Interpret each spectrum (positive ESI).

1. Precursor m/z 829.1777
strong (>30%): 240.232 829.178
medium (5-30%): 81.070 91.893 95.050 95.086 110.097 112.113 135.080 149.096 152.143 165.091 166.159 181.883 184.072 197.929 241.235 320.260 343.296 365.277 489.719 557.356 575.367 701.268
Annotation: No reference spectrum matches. No confident formula. Low-mass fragments fit 166.159 C11H20N+, 112.113 C7H14N+, 110.097 C7H12N+, 95.086 C7H11+, 81.070 C6H9+. Elutes at 8.3 min.

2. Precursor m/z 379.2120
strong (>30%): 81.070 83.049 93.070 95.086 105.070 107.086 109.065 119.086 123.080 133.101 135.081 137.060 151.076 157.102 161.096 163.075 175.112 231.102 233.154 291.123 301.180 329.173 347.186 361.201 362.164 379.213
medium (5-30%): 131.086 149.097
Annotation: Tentative composition C21H31O6+. Confidence 0.81. Elutes at 8.3 min.
Annotated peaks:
  379.213 = precursor
  361.201 = C21H29O5+
  347.186 = C20H27O5+
  301.180 = C19H25O3+
  291.123 = C16H19O5+
  233.154 = C15H21O2+
  231.102 = C14H15O3+
  175.112 = C12H15O+
  163.075 = C10H11O2+
  161.096 = C11H13O+
  157.102 = C12H13+
  151.076 = C9H11O2+
  149.097 = C10H13O+
  137.060 = C8H9O2+
  135.081 = C9H11O+
  133.101 = C10H13+
  131.086 = C10H11+
  123.080 = C8H11O+
  119.086 = C9H11+
  109.065 = C7H9O+
  107.086 = C8H11+
  105.070 = C8H9+
  95.086 = C7H11+
  93.070 = C7H9+
  83.049 = C5H7O+
  81.070 = C6H9+

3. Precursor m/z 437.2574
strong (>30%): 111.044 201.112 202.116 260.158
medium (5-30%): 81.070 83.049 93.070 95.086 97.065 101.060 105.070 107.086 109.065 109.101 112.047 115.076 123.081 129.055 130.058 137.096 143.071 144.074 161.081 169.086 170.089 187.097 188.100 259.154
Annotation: Ion formula C20H38NO9+; adduct and structure open. What was isolated is the M+1 isotope of that ion. Confidence 0.96. Elutes at 8.2 min.

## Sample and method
Source given for the study: Ocean Environmental Samples
Instrument: Q Exactive
Method: Q Exactive LC-MS
Dataset: 220420 PlumesBlooms EnvMetabOrbi
Keywords: Ocean
Repository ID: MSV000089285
